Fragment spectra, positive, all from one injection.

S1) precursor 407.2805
81.071   331 = C6H9+, 93.066   200, 105.069   206 = C8H9+, 107.084   216, 109.101   334 = C8H13+, 121.103   235, 133.102   390 = C10H13+, 135.119   224, 145.101   681 = C11H13+, 147.118   809 = C11H15+, 149.134   579 = C11H17+, 161.135   419, 171.119   243, 173.134   299 = C13H17+, 175.150   590, 177.127   294 = C12H17O+, 187.149   312 = C14H19+, 189.164   203 = C14H21+, 199.148   251 = C15H19+, 201.163   427 = C15H21+, 213.163   222 = C16H21+, 215.181   451 = C16H23+, 221.153   214 = C14H21O2+, 233.153   224 = C15H21O2+, 243.174   240 = C17H23O+, 261.185   206 = C17H25O2+, 309.255   999, 325.253   441 = C23H33O+, 335.241   246, 337.251   243, 339.264   366, 353.244   406, 355.263   689, 356.270   379, 357.280   612, 373.270   401
ID: Best ion formula, uncertain: C24H39O5+. Confidence 0.54. It comes off at 189 s.

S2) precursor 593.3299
180.103   999 = C10H14NO2+, 181.107   199, 303.117   52 = C24H15+, 303.170   192 = C17H23N2O3+, 304.171   60, 343.168   112, 344.173   89, 468.247   60, 470.267   62
ID: Tentatively Urobilinogen, CCC1=C(C)C(Cc2[nH]c(Cc3[nH]c(CC4NC(=O)C(C)=C4CC)c(C)c3CCC(=O)O)c(CCC(=O)O)c2C)NC1=O (C33H44N4O6, [M+H]+). Confidence 0.61. It comes off at 190 s.
Structure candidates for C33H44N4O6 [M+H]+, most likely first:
  Urobilinogen, CCC1=C(C)C(Cc2[nH]c(Cc3[nH]c(CC4NC(=O)C(C)=C4CC)c(C)c3CCC(=O)O)c(CCC(=O)O)c2C)NC1=O 0.61
  CCC1=C(C)C(Cc2[nH]c(Cc3[nH]c(CC4NC(=O)C(CC)=C4C)c(C)c3CCC(=O)O)c(CCC(=O)O)c2C)NC1=O 0.06
  not listed 0.33

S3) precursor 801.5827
119.085   41 = C9H11+, 133.102   43 = C10H13+, 135.116   87 = C10H15+, 159.118   118 = C12H15+, 161.134   82, 173.132   47 = C13H17+, 195.137   56 = C12H19O2+, 199.149   52 = C15H19+, 201.163   42 = C15H21+, 207.136   79, 213.164   76 = C16H21+, 215.182   43 = C16H23+, 235.167   50, 247.168   55 = C16H23O2+, 255.215   47, 337.254   126 = C24H33O+, 353.250   68 = C24H33O2+, 355.263   999 = C24H35O2+, 356.267   429, 357.276   262, 358.278   67, 371.255   74, 373.273   654 = C24H37O3+, 374.280   181, 375.282   62, 389.266   48, 390.269   54, 391.287   68 = C24H39O4+
ID: Best ion formula, uncertain: C48H81O9+. This scan alone may not settle the call. Confidence 0.69. It comes off at 161 s.
Structure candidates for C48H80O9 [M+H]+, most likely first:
  CC(CCC(=O)O)C1CCC(C)C2C(O)CC3CC(OC(=O)CCC(C)C4CCC5C6C(O)CC7CC(O)CCC7(C)C6CC(O)C45C)CCC3(C)C2CC(O)C1 0.25
  not listed 0.75

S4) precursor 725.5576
86.097   119 = C5H12N+, 89.059   82, 104.108   90 = C5H14NO+, 109.101   104 = C8H13+, 125.002   71, 146.983   999 = C4H4O4P+, 164.995   157 = C4H6O5P+, 184.074   555 = C5H15NO4P+, 185.076   112, 187.078   80, 204.091   97, 211.207   79 = C14H27O+, 324.007   66, 341.217   75, 364.240   70, 390.248   73, 507.284   71, 520.500   99, 521.460   80, 523.469   172, 542.381   70, 542.491   770, 543.410   64, 543.492   430, 544.503   298, 545.453   205, 546.460   77, 546.499   71 = C32H69NO3P+, 653.878   68, 666.480   613, 666.557   80 = C40H77NO4P+, 667.486   166, 668.497   205, 669.432   102, 669.505   141, 725.551   289
ID: Likely the lipid SM 36:4;O2 (C41H77N2O6P, [M+H]+). Confidence 0.77. It comes off at 480 s.

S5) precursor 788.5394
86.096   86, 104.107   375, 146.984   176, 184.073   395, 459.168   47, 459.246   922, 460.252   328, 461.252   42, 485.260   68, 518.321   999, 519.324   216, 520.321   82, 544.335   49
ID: Low-mass fragments fit 104.107 C5H14NO+, 86.096 C5H12N+. Possible markers: 104.107 (choline). It comes off at 233 s.

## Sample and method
Organism: Mus musculus
Mass spectrometer: impact
Material: feces
Genotype: ApoE knockout
Study: ApoE-Knockout Mice Hypoxia Antibiotics
